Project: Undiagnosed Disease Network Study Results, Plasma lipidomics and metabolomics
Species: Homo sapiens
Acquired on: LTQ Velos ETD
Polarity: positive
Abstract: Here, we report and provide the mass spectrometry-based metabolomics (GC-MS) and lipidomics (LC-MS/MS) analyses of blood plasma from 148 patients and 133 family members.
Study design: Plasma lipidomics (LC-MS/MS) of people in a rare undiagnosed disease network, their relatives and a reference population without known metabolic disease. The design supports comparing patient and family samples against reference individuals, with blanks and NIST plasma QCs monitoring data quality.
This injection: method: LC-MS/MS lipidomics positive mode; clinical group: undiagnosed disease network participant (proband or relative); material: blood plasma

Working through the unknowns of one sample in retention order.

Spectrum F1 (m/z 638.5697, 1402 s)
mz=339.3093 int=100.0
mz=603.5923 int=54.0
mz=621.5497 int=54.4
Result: Tentative composition C39H76NO5+. Some main peaks are unassigned, so the spectrum may be mixed.

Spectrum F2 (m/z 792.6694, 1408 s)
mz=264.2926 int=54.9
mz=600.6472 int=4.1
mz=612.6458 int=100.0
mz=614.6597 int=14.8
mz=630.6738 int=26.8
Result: Probably HexCer 42:2;O2, C48H91NO8, as [M+H-H2O]+. A better scan would help confirm this.
Peaks:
  m/z 612.6458 C43H82N+
  m/z 614.6597 C43H84N+

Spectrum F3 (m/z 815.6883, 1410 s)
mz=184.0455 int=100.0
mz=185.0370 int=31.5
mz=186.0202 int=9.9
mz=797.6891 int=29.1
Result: Tentative composition C47H94N2O6P+. The selected precursor is its M+2 isotope peak.

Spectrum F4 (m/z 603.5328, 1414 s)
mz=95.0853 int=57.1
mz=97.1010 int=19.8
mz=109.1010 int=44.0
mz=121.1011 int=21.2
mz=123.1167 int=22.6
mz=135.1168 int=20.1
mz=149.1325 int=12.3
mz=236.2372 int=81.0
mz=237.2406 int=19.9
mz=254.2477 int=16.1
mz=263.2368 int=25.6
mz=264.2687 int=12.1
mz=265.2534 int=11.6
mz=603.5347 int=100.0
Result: Ion formula C39H71O4+; adduct and structure open. Likely class: Glycerolipids.
Peaks:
  m/z 95.0853 C7H11+
  m/z 97.1010 C7H13+
  m/z 109.1010 C8H13+
  m/z 121.1011 C9H13+
  m/z 123.1167 C9H15+
  m/z 135.1168 C10H15+
  m/z 149.1325 C11H17+
  m/z 263.2368 C18H31O+
  m/z 265.2534 C18H33O+
  m/z 603.5347 C39H71O4+ (precursor)

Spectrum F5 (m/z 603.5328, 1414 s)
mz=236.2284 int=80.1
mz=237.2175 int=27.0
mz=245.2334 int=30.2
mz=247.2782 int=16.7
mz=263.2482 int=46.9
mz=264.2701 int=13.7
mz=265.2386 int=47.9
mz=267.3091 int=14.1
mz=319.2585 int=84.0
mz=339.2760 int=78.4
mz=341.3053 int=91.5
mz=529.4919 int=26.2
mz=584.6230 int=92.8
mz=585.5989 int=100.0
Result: Tentative composition C39H71O4+. A better scan would help confirm this. Some main peaks are unassigned, so the spectrum may be mixed.

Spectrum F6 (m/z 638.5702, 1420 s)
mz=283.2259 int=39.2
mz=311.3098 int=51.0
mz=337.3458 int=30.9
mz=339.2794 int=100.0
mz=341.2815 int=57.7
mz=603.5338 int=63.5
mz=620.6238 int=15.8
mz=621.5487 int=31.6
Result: Tentative composition C39H76NO5+.

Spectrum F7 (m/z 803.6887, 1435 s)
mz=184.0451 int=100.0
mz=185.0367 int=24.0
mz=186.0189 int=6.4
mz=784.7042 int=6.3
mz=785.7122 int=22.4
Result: Tentative composition C46H94N2O6P+. The selected precursor is its M+2 isotope peak.

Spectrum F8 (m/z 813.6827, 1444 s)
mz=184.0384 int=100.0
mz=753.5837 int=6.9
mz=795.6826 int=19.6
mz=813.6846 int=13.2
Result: Ion C47H94N2O6P+, likely [M+H]+ of C47H93N2O6P; structure open. Likely class: Sphingolipids.
Peaks:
  m/z 184.0384 C11H6NO2+
  m/z 813.6846 C47H94N2O6P+ (precursor)

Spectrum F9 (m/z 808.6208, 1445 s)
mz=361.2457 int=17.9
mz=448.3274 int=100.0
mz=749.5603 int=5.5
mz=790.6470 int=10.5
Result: Ion formula C47H87NO7P+; adduct and structure open. A better scan would help confirm this.

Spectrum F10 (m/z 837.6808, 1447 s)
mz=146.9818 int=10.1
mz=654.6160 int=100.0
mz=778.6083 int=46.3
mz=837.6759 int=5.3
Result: Probably SM 42:1;O2, C47H95N2O6P, as [M+Na]+.
Peaks:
  m/z 146.9818 C2H5NaO4P+
  m/z 778.6083 C44H86NNaO6P+ (loss of C3H9N)
  m/z 837.6759 C47H95N2NaO6P+ (precursor)

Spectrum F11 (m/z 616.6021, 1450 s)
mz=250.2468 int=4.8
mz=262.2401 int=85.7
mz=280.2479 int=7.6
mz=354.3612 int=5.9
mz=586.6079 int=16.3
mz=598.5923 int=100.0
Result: Ion formula C41H78NO2+; adduct and structure open. A better scan would help confirm this.

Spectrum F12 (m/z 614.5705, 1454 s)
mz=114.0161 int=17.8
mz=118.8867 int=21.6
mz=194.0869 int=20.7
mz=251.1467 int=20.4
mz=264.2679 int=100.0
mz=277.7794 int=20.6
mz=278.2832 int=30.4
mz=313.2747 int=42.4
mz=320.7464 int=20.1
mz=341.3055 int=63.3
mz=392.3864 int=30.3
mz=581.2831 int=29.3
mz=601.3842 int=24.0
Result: Tentative composition C37H76NO5+. Likely class: Glycerolipids.
Peaks:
  m/z 264.2679 C18H34N+
  m/z 278.2832 C19H36N+
  m/z 313.2747 C19H37O3+
  m/z 341.3055 C21H41O3+

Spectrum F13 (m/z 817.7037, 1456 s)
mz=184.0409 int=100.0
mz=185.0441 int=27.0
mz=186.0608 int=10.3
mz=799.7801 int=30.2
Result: Tentative composition C47H96N2O6P+. The selected precursor is its M+2 isotope peak.

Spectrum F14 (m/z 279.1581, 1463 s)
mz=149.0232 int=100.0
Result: Ion C16H23O4+, likely [M+H]+ of C16H22O4; structure open. Likely class: Benzene and substituted derivatives.
Peaks:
  m/z 149.0232 C8H5O3+
Chance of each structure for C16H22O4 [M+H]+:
  Dibutyl phthalate, CCCCOC(=O)c1ccccc1C(=O)OCCCC (0.27)
  Diisobutyl phthalate, CC(C)COC(=O)c1ccccc1C(=O)OCC(C)C (0.07)
  Octyl hydrogen phthalate, CCCCCCCCOC(=O)c1ccccc1C(=O)O (0.06)
  other (0.60)

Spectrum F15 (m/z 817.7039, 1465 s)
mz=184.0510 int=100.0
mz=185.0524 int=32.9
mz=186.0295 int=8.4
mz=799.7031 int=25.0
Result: Tentatively the lipid SM 42:1;O2 (C47H95N2O6P, [M+H]+). The selected precursor is its M+2 isotope peak.

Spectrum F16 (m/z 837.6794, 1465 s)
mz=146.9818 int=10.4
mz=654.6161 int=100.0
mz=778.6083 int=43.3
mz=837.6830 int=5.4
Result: Probably SM 42:1;O2, C47H95N2O6P, as [M+Na]+.
Peaks:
  m/z 146.9818 C2H5NaO4P+
  m/z 778.6083 C44H86NNaO6P+ (loss of C3H9N)
  m/z 837.6830 C47H95N2NaO6P+ (precursor)

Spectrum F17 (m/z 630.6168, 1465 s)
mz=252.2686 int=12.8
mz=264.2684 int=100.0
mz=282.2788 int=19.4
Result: Tentatively the lipid Cer 42:2;O2 (C42H81NO3, [M+H-H2O]+).
Peaks:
  m/z 252.2686 C17H34N+
  m/z 264.2684 C18H34N+
  m/z 282.2788 C18H36NO+

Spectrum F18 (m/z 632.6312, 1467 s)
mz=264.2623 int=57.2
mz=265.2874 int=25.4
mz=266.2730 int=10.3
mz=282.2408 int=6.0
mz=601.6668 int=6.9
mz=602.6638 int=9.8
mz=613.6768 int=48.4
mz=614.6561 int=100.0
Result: Tentative composition C42H82NO2+. Some main peaks are unassigned, so the spectrum may be mixed.

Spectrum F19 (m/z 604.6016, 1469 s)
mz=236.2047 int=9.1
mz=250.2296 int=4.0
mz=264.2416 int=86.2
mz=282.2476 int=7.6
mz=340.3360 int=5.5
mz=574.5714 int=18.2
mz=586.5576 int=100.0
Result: Ion formula C40H78NO2+; adduct and structure open. A better scan would help confirm this. Some main peaks are unassigned, so the spectrum may be mixed.

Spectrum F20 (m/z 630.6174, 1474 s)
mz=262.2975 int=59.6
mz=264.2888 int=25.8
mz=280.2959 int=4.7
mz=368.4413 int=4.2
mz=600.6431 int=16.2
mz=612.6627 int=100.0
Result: Ion formula C42H80NO2+; adduct and structure open. A better scan would help confirm this. Some main peaks are unassigned, so the spectrum may be mixed.

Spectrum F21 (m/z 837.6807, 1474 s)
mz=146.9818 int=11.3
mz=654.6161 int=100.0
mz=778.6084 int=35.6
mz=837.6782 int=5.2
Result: Probably SM 42:1;O2, C47H95N2O6P, as [M+Na]+.
Peaks:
  m/z 146.9818 C2H5NaO4P+
  m/z 778.6084 C44H86NNaO6P+ (loss of C3H9N)
  m/z 837.6782 C47H95N2NaO6P+ (precursor)

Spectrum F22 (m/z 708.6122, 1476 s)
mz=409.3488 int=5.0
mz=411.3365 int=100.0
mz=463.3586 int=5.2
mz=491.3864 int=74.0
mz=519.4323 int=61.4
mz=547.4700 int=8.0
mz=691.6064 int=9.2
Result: Ion formula C43H82NO6+; adduct and structure open. A better scan would help confirm this.

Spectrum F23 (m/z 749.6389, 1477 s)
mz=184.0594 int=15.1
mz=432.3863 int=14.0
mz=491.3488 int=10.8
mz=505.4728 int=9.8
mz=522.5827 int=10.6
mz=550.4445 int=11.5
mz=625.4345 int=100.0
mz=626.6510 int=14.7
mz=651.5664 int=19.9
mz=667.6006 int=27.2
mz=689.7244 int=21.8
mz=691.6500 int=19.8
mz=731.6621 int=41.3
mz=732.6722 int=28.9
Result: Ion formula C45H85N2O6+; adduct and structure open. This ion alone may not settle the call.

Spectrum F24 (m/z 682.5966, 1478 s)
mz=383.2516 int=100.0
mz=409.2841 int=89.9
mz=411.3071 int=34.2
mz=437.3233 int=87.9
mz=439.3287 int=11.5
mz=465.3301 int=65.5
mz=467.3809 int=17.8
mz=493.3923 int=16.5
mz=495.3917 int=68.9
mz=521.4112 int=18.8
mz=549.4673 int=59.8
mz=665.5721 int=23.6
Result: Ion formula C41H80NO6+; adduct and structure open. A better scan would help confirm this. Some main peaks are unassigned, so the spectrum may be mixed.

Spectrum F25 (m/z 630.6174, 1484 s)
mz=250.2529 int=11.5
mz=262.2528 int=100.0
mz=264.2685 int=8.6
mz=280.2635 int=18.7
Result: Tentatively the lipid Cer 42:2;O2 (C42H81NO3, [M+H-H2O]+).
Peaks:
  m/z 250.2529 C17H32N+
  m/z 262.2528 C18H32N+
  m/z 264.2685 C18H34N+
  m/z 280.2635 C18H34NO+

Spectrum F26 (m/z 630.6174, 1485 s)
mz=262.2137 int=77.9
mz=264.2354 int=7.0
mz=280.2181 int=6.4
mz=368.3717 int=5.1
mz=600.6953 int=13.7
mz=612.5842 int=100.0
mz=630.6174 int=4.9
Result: Probably Cer 42:2;O2, C42H81NO3, as [M+H-H2O]+. A better scan would help confirm this.
Peaks:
  m/z 612.5842 C42H76O2+•
  m/z 630.6174 C42H80NO2+ (precursor)

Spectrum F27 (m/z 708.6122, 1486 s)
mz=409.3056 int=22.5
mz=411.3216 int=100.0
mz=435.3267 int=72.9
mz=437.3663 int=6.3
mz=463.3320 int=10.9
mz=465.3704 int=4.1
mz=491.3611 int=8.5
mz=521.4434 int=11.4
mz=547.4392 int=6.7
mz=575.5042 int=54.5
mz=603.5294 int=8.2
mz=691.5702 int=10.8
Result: Ion formula C43H82NO6+; adduct and structure open. A better scan would help confirm this. Some main peaks are unassigned, so the spectrum may be mixed.

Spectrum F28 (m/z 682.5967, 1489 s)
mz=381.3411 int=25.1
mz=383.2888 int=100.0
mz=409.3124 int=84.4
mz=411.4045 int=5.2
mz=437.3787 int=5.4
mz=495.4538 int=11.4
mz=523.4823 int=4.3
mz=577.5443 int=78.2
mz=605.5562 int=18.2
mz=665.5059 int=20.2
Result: Ion formula C41H80NO6+; adduct and structure open. A better scan would help confirm this. Some main peaks are unassigned, so the spectrum may be mixed.

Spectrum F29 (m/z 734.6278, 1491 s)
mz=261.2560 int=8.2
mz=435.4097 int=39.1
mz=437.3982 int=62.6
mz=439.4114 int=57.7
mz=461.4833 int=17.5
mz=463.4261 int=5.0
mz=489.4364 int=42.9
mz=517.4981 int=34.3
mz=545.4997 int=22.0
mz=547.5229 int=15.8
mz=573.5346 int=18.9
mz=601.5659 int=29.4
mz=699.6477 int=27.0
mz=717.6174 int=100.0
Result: Tentative composition C45H84NO6+.
